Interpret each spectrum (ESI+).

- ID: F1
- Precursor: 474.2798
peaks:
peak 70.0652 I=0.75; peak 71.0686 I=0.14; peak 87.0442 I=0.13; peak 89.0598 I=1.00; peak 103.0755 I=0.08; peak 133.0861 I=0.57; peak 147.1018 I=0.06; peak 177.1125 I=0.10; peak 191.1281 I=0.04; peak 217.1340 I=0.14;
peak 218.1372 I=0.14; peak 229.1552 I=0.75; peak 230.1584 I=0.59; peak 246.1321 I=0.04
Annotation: Tentative composition C25H37N4O5+. Class: Polypeptides. What was isolated is the M+1 isotope of that ion. It comes off at 289 s.

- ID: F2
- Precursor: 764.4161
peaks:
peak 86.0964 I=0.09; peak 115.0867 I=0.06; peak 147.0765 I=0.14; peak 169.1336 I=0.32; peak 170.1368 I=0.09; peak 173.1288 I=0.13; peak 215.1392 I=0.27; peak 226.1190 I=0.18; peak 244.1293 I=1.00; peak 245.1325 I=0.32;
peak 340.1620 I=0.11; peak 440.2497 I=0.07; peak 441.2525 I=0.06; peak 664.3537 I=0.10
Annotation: By mass alone: 173.1288 C8H17N2O2+, 169.1336 C9H17N2O+, 147.0765 C5H11N2O3+, 115.0867 C5H11N2O+, 86.0964 C5H12N+. It comes off at 290 s.

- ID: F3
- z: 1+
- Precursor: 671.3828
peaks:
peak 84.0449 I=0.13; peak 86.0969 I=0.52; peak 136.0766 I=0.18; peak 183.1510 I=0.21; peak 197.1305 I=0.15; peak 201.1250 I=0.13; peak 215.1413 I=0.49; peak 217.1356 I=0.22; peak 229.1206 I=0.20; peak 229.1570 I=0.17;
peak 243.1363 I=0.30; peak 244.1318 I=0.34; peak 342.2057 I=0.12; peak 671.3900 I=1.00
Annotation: By mass alone: 86.0969 C5H12N+, 84.0449 C4H6NO+. It comes off at 290 s.

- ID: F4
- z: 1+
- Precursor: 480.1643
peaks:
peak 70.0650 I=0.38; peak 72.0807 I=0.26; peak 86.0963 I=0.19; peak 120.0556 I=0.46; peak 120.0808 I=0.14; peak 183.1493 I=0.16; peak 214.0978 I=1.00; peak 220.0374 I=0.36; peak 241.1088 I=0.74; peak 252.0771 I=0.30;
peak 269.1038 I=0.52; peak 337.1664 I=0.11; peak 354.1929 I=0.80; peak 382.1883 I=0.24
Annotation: Losses from the precursor: H3PO4 to 382.1883. By mass alone: 120.0808 C8H10N+, 120.0556 C6H6N3+, 86.0963 C5H12N+, 72.0807 C4H10N+, 70.0650 C4H8N+. It comes off at 285 s.

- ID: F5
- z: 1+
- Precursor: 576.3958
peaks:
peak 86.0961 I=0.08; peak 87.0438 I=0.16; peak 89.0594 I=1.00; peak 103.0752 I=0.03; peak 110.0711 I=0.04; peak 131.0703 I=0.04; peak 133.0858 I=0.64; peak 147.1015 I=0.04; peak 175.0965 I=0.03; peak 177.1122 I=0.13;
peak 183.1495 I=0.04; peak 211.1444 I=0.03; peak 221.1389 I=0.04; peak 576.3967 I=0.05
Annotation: C26H58NO12+; most likely C26H54O12 as [M+NH4]+. No structure assigned. Class: Organooxygen compounds. It comes off at 285 s.

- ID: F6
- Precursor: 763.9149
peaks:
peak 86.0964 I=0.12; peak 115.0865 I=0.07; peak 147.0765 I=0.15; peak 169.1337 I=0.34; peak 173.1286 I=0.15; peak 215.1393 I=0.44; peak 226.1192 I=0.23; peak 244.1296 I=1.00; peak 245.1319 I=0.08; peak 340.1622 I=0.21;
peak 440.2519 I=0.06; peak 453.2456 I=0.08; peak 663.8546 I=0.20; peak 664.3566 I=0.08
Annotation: By mass alone: 173.1286 C8H17N2O2+, 169.1337 C9H17N2O+, 147.0765 C5H11N2O3+, 115.0865 C5H11N2O+, 86.0964 C5H12N+. It comes off at 290 s.

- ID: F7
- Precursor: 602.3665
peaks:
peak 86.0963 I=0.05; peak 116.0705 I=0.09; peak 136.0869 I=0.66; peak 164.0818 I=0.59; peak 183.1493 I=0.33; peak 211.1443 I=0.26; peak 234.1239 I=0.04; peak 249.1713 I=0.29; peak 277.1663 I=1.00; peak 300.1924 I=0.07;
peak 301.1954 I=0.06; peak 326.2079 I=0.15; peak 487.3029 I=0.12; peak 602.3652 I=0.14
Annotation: By mass alone: 136.0869 C7H10N3+, 116.0705 C5H10NO2+. It comes off at 285 s.

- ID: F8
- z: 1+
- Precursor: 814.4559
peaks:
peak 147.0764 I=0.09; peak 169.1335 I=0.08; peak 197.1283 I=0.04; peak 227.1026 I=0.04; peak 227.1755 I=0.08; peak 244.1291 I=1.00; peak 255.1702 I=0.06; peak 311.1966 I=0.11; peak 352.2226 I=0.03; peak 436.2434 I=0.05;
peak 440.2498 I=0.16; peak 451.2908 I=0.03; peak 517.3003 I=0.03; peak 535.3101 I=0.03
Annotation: C37H64N7O13+; most likely C37H63N7O13 as [M+H]+. No structure assigned. It comes off at 288 s.

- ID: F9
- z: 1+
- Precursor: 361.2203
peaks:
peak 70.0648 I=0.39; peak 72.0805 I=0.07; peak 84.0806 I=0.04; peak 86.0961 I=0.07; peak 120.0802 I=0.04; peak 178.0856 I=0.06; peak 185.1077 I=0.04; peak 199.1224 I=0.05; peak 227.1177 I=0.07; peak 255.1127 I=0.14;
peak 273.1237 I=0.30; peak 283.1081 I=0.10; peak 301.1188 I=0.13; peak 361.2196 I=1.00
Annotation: By mass alone: 120.0802 C8H10N+, 86.0961 C5H12N+, 84.0806 C5H10N+, 72.0805 C4H10N+, 70.0648 C4H8N+. It comes off at 290 s.

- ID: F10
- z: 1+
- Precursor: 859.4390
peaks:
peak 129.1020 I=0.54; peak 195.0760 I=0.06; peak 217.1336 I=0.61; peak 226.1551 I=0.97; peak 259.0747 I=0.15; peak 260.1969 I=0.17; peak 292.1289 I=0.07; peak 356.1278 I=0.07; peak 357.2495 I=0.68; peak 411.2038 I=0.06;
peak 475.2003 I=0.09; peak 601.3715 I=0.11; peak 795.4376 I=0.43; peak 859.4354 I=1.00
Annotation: Tentative composition C44H59N8O10+. Another ion of the same compound would help confirm this. It comes off at 288 s.

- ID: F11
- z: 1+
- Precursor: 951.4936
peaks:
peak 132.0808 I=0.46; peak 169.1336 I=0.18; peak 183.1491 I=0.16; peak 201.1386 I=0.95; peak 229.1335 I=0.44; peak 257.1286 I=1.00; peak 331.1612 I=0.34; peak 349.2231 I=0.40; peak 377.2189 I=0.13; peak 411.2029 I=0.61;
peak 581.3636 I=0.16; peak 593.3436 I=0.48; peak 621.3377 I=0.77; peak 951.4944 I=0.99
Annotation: By mass alone: 169.1336 C9H17N2O+, 132.0808 C9H10N+. It comes off at 282 s.

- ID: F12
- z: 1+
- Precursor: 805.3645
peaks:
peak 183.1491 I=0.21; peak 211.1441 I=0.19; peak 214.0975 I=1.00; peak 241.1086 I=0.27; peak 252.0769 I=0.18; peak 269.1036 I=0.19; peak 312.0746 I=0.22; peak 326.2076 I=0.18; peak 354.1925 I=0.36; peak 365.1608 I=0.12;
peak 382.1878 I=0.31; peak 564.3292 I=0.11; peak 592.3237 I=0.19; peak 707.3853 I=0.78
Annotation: Losses from the precursor: H3PO4 to 707.3853. It comes off at 284 s.

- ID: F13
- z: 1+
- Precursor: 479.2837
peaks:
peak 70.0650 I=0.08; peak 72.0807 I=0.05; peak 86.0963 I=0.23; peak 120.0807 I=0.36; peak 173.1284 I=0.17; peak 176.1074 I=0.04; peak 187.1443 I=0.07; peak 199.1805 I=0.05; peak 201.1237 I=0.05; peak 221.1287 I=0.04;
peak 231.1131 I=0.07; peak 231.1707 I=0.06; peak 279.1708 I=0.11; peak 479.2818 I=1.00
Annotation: By mass alone: 173.1284 C8H17N2O2+, 120.0807 C8H10N+, 86.0963 C5H12N+, 72.0807 C4H10N+, 70.0650 C4H8N+. It comes off at 289 s.

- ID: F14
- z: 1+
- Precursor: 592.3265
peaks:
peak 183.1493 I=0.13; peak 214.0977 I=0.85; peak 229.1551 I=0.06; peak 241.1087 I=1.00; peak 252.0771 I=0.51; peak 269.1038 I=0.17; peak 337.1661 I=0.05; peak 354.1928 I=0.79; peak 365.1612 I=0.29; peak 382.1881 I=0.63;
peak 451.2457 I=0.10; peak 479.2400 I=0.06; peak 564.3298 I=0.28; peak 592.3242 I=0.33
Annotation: Tentative composition C31H42N7O5+. It comes off at 283 s.

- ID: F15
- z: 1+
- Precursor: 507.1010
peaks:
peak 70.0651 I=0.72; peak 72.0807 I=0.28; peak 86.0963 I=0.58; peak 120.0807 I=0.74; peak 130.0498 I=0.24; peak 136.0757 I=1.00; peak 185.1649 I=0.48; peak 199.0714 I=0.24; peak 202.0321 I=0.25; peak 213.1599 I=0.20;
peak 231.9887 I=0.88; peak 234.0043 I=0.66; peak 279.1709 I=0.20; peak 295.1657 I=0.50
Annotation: Tentative formulas, best first: C21H23N4O7S2+ (100% of fragment height). By mass alone: 136.0757 C8H10NO+, 130.0498 C5H8NO3+, 120.0807 C8H10N+, 86.0963 C5H12N+, 72.0807 C4H10N+, 70.0651 C4H8N+. It comes off at 287 s.

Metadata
Organism or sample type: Escherichia coli
Instrument: Orbitrap ID-X
Study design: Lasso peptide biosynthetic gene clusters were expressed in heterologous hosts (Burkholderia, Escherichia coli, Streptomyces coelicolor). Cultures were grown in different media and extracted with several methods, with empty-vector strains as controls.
This injection: method: Orbitrap ID-X LC-MS/MS; extract: XAD resin
Study: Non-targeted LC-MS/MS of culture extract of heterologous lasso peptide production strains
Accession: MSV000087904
